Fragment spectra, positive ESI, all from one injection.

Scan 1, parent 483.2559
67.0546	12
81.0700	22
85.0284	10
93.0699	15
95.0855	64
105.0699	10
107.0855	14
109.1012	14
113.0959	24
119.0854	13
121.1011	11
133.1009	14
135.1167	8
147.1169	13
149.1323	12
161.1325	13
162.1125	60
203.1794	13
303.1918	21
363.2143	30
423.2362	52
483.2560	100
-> Tentative composition C23H40NaO9+. Another ion of the same compound would help confirm this. It comes off at 5.3 min.
Annotated peaks: 67.0546: C5H7+; 81.0700: C6H9+; 85.0284: C4H5O2+; 93.0699: C7H9+; 95.0855: C7H11+; 105.0699: C8H9+; 107.0855: C8H11+; 109.1012: C8H13+; 113.0959: C7H13O+; 119.0854: C9H11+; 121.1011: C9H13+; 135.1167: C10H15+; 147.1169: C11H15+; 149.1323: C11H17+; 161.1325: C12H17+; 203.1794: C15H23+; 303.1918: C17H28NaO3+ loss of C6H12O6; 363.2143: C19H32NaO5+ loss of C4H8O4; 423.2362: C21H36NaO7+ loss of C2H4O2; 483.2560: precursor

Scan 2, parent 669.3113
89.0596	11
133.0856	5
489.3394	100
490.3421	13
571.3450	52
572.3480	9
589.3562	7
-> Tentative composition C28H54NaO14S+. It comes off at 5.3 min.
Annotated peaks: 89.0596: C4H9O2+; 571.3450: C28H52NaO10+ loss of H2O4S; 589.3562: C28H54NaO11+ loss of SO3

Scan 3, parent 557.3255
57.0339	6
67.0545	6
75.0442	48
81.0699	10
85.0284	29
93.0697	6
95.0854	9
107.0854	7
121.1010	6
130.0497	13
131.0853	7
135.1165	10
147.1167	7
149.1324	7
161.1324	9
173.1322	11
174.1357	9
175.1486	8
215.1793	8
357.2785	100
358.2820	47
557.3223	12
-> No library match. Formula candidates: C28H49N2O7S+ (100% of fragment height). Small ions: 173.1322 C13H17+, 161.1324 C12H17+, 149.1324 C11H17+, 147.1167 C11H15+, 135.1165 C10H15+, 131.0853 C10H11+, 130.0497 C5H8NO3+, 121.1010 C9H13+, 107.0854 C8H11+, 95.0854 C7H11+, 93.0697 C7H9+, 85.0284 C4H5O2+, 81.0699 C6H9+, 75.0442 C3H7O2+, 67.0545 C5H7+, 57.0339 C3H5O+. It comes off at 5.3 min.

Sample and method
Species: Homo sapiens
MS platform: Q Exactive
Study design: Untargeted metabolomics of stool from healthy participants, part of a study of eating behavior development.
Clinical group: healthy
Material: stool
Method: C18 RP-UHPLC, Q Exactive, positive mode
Extract: ethanol-water (9:1)
Data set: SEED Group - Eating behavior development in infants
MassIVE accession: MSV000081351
